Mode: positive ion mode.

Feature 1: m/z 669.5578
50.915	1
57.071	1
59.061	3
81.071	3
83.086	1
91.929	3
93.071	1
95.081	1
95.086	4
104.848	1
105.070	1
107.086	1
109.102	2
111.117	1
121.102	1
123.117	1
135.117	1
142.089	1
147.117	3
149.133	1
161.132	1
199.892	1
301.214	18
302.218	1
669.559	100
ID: Tentatively the lipid CE 18:3 (C45H74O2, [M+Na]+). (p = 0.52). Observed at 16.6 min.
Peak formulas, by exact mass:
- 81.071: C6H9+
- 83.086: C6H11+
- 93.071: C7H9+
- 95.086: C7H11+
- 105.070: C8H9+
- 107.086: C8H11+
- 109.102: C8H13+
- 111.117: C8H15+
- 121.102: C9H13+
- 123.117: C9H15+
- 135.117: C10H15+
- 147.117: C11H15+
- 149.133: C11H17+
- 161.132: C12H17+
- 301.214: C18H30NaO2+
- 669.559: C45H74NaO2+ (precursor)

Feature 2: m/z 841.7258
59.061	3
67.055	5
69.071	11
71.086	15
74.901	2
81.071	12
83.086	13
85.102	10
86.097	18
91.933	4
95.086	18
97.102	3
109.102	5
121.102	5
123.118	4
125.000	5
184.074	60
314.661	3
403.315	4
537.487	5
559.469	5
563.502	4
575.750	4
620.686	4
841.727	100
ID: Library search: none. No formula scored well. By mass alone: 123.118 C9H15+, 121.102 C9H13+, 109.102 C8H13+, 95.086 C7H11+, 86.097 C5H12N+, 85.102 C6H13+, 83.086 C6H11+, 81.071 C6H9+, 71.086 C5H11+, 69.071 C5H9+, 67.055 C5H7+, 59.061 C2H7N2+. Observed at 16.6 min.

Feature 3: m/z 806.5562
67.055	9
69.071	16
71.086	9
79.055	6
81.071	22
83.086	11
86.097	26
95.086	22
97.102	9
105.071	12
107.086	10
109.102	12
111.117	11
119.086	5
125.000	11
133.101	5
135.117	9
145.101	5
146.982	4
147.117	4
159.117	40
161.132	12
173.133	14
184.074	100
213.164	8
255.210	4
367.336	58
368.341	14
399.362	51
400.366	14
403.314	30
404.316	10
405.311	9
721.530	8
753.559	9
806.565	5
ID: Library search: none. No formula scored well. By mass alone: 145.101 C11H13+, 111.117 C8H15+, 109.102 C8H13+, 107.086 C8H11+, 105.071 C8H9+, 97.102 C7H13+, 95.086 C7H11+, 86.097 C5H12N+, 83.086 C6H11+, 81.071 C6H9+, 79.055 C6H7+, 71.086 C5H11+, 69.071 C5H9+, 67.055 C5H7+. Observed at 16.6 min.

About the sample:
Species: Homo sapiens
MS platform: Q-Exactive
Preparation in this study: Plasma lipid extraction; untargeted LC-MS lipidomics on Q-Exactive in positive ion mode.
Material: plasma
Clinical group: early-stage lung cancer
Method: positive mode LC-MS, Q-Exactive
Study: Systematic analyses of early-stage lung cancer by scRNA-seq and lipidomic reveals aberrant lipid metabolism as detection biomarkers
